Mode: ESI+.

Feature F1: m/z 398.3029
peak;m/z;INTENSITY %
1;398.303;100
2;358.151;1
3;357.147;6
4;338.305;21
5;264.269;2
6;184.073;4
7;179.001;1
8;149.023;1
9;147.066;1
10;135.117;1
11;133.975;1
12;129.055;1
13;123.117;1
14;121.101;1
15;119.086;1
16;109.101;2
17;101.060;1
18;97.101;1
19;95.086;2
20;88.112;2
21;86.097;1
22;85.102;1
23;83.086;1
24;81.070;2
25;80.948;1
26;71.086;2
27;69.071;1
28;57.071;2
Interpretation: Composition C24H41NNaO2+; not identified further. This ion alone may not settle the call. Retention 6.1 min.

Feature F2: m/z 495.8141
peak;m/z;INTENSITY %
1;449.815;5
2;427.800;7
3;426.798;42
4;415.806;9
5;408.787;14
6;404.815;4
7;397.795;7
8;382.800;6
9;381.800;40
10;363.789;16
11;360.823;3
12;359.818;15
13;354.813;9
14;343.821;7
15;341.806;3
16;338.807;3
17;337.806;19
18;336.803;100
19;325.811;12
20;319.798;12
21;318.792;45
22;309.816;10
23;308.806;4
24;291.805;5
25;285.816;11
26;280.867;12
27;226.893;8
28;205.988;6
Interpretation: Likely inorganic or metal-containing ion. Retention 6.3 min.

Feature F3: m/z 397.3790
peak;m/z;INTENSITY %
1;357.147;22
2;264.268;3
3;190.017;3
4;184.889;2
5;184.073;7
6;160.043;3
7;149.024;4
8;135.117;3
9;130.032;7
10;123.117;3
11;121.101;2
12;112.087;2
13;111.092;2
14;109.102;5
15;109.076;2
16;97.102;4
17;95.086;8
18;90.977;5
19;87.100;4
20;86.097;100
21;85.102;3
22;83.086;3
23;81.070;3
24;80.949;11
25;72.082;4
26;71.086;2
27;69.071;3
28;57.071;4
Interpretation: Ion formula probably C24H49N2O2+. Retention 6.2 min.
Assigned peaks: m/z 109.102 C8H13+; m/z 95.086 C7H11+; m/z 86.097 C5H12N+; m/z 72.082 C4H10N+

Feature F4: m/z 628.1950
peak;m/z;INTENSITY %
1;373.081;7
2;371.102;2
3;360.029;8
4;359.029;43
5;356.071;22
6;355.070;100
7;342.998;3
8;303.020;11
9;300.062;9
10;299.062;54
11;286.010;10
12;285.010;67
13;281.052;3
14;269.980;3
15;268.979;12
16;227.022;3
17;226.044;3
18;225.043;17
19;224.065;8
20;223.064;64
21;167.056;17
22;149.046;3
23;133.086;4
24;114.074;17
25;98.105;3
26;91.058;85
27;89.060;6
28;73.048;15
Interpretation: Likely siloxane background ion. Retention 6.4 min.

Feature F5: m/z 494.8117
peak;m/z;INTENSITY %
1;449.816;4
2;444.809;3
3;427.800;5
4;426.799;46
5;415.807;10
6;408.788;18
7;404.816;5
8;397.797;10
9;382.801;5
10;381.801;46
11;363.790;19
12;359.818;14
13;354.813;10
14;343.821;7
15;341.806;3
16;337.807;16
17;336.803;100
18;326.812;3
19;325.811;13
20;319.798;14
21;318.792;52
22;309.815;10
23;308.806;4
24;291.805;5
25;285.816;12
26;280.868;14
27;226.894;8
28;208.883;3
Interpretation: Likely inorganic or metal-containing ion. Retention 6.2 min.

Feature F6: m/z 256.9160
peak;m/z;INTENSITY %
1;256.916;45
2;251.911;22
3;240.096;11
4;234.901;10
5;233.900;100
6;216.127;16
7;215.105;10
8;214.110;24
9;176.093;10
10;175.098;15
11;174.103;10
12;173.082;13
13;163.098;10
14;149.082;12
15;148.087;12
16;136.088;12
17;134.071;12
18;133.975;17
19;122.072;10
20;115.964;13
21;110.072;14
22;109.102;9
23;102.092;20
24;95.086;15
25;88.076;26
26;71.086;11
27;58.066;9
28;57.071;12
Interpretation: Unknown. Retention 6.3 min.

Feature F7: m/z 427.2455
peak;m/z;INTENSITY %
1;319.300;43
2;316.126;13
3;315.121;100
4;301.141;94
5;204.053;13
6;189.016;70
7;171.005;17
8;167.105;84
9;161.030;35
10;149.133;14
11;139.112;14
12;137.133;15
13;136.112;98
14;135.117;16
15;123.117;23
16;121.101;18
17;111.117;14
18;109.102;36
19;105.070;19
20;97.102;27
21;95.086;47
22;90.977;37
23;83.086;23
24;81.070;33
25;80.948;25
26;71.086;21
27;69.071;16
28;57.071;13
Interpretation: Ion formula probably C24H36NaO5+. Retention 6.2 min.
Assigned peaks: m/z 315.121 C16H20NaO5+; m/z 189.016 C8H6NaO4+; m/z 167.105 C8H16NaO2+; m/z 149.133 C11H17+; m/z 139.112 C9H15O+; m/z 137.133 C10H17+; m/z 135.117 C10H15+; m/z 123.117 C9H15+; m/z 121.101 C9H13+; m/z 111.117 C8H15+; m/z 109.102 C8H13+; m/z 105.070 C8H9+; m/z 97.102 C7H13+; m/z 95.086 C7H11+; m/z 83.086 C6H11+; m/z 81.070 C6H9+; m/z 71.086 C5H11+; m/z 69.071 C5H9+; m/z 57.071 C4H9+

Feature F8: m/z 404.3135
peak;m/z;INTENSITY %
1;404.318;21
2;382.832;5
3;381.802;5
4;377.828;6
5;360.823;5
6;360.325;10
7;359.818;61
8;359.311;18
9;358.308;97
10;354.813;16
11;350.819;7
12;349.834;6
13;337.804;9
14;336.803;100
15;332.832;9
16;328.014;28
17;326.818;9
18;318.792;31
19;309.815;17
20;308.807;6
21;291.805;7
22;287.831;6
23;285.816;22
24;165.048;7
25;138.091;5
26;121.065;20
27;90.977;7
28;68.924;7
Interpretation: Ion formula probably C23H43NNaO3+. This ion alone may not settle the call. Much of the strong signal is not assigned to this ion. Retention 6.3 min.

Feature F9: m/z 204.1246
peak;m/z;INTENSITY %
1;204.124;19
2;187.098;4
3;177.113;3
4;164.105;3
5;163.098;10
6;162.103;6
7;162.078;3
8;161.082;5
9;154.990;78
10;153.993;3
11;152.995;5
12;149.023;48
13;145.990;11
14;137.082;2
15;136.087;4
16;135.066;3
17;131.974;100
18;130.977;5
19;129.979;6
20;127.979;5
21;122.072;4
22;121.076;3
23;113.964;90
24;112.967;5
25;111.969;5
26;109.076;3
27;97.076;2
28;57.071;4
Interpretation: Ion formula probably C10H14N5+. The call may need more than this one scan. Much of the strong signal is not assigned to this ion. Retention 6.2 min.

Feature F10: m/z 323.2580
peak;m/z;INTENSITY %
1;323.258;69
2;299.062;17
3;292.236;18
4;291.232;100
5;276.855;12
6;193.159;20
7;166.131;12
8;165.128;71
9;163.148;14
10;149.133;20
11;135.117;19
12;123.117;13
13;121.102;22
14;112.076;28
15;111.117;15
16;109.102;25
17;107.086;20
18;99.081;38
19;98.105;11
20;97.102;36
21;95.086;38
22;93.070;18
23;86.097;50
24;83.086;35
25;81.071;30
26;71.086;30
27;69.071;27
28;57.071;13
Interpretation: Precursor loses CH4O to 291.232. Small ions: 165.128 C11H17O+, 163.148 C12H19+, 149.133 C11H17+, 135.117 C10H15+, 123.117 C9H15+, 121.102 C9H13+, 112.076 C6H10NO+, 111.117 C8H15+, 109.102 C8H13+, 107.086 C8H11+, 99.081 C6H11O+, 97.102 C7H13+, 95.086 C7H11+, 93.070 C7H9+, 86.097 C5H12N+, 83.086 C6H11+, 81.071 C6H9+, 71.086 C5H11+, 69.071 C5H9+, 57.071 C4H9+. Often a marker: 86.097 (leucine or isoleucine immonium); isomers are possible. Retention 6.3 min.

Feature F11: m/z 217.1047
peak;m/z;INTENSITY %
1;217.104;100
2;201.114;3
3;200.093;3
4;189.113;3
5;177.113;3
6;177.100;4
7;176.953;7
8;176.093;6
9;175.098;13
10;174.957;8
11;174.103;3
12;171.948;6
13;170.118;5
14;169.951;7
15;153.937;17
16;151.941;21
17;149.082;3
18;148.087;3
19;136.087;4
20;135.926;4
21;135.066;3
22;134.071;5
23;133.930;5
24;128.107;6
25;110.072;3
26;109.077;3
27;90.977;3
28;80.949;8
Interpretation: Small ions: 148.087 C8H10N3+, 136.087 C7H10N3+, 134.071 C7H8N3+, 110.072 C5H8N3+, 109.077 C6H9N2+. Often a marker: 110.072 (histidine immonium); isomers are possible. Retention 6.3 min.

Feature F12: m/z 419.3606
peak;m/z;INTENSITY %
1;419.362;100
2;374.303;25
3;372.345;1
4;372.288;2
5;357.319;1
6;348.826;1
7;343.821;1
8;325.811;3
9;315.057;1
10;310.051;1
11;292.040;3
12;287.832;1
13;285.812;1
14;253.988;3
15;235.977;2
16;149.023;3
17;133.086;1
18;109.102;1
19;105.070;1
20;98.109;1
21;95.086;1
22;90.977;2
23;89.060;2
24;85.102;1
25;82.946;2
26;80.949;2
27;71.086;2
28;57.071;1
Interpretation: Precursor loses C2H7N to 374.303. Small ions: 89.060 C4H9O2+, 71.086 C5H11+. Retention 6.2 min.

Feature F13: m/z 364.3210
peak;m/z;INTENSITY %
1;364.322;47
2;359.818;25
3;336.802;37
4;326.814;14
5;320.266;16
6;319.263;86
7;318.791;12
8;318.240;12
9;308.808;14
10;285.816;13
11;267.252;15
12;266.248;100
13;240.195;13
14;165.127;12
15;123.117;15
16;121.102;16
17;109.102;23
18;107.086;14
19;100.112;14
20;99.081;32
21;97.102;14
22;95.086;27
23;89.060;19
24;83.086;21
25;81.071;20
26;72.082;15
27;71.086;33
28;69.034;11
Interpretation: Ion formula probably C23H42NO2+. Retention 6.1 min.
Assigned peaks: m/z 364.322 C23H42NO2+ precursor; m/z 319.263 C21H35O2+ (C2H7N lost); m/z 266.248 C17H32NO+ (C6H10O lost); m/z 165.127 C11H17O+; m/z 123.117 C9H15+; m/z 121.102 C9H13+; m/z 109.102 C8H13+; m/z 107.086 C8H11+; m/z 100.112 C6H14N+; m/z 99.081 C6H11O+; m/z 97.102 C7H13+; m/z 95.086 C7H11+; m/z 83.086 C6H11+; m/z 81.071 C6H9+; m/z 72.082 C4H10N+; m/z 71.086 C5H11+; m/z 69.034 C4H5O+

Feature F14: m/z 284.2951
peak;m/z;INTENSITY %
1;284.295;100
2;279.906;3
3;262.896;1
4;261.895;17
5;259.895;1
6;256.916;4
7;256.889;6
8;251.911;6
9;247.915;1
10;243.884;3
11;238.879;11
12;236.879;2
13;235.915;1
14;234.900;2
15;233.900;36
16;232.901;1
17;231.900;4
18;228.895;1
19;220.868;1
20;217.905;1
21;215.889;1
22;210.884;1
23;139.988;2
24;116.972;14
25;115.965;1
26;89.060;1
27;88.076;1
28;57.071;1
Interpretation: Likely inorganic or metal-containing ion. Retention 6.4 min.

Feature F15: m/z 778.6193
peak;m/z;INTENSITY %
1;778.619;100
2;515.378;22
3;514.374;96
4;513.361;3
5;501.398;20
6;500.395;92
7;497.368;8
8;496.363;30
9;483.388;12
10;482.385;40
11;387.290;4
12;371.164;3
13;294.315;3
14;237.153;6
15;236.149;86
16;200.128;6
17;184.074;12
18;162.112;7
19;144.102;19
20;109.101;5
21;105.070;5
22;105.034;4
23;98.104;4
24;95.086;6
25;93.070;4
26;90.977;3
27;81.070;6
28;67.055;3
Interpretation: Ion formula probably C46H84NO8+. Retention 6.3 min.
Assigned peaks: m/z 778.619 C46H84NO8+ precursor; m/z 514.374 C28H52NO7+; m/z 500.395 C28H54NO6+; m/z 496.363 C28H50NO6+; m/z 482.385 C28H52NO5+; m/z 387.290 C25H39O3+; m/z 236.149 C10H22NO5+; m/z 200.128 C10H18NO3+; m/z 184.074 C9H12O4+•; m/z 162.112 C7H16NO3+; m/z 144.102 C7H14NO2+; m/z 109.101 C8H13+; m/z 105.070 C8H9+; m/z 105.034 C7H5O+; m/z 95.086 C7H11+; m/z 93.070 C7H9+; m/z 81.070 C6H9+

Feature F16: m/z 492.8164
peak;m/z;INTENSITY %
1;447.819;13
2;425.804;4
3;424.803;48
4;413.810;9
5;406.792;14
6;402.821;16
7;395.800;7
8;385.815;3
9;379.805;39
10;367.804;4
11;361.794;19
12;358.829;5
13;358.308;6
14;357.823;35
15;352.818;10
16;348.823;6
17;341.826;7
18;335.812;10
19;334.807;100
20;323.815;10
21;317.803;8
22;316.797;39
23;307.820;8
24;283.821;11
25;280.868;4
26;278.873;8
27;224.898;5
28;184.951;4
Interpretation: Likely inorganic or metal-containing ion. Retention 6.2 min.

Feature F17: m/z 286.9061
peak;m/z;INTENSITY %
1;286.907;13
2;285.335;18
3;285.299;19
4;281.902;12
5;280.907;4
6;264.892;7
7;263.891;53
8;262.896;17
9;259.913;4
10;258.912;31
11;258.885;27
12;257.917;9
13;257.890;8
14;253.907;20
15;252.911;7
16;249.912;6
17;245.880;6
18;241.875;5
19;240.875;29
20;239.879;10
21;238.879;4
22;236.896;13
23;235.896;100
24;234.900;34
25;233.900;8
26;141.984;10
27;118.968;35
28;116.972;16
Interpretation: Likely inorganic or metal-containing ion. Retention 6.3 min.

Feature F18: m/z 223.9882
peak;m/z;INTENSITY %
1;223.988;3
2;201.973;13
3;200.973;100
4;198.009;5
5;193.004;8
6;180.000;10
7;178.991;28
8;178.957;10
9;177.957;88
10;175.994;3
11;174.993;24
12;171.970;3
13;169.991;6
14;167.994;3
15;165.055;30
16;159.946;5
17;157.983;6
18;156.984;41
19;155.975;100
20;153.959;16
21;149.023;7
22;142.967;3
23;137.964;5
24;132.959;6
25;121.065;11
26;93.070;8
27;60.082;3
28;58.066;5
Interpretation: Likely inorganic or metal-containing ion. Retention 6.1 min.

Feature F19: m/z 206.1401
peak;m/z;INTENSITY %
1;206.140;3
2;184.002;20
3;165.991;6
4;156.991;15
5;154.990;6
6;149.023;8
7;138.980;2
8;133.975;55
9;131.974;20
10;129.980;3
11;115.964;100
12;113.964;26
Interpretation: Ion formula probably C10H16N5+. The call may need more than this one scan. Much of the strong signal is not assigned to this ion. Retention 6.2 min.

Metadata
Sample origin: Mus musculus
Acquired on: Q Exactive Plus
Material: cells
Strain: Neuro-2a
Treatment: acetamiprid
Study: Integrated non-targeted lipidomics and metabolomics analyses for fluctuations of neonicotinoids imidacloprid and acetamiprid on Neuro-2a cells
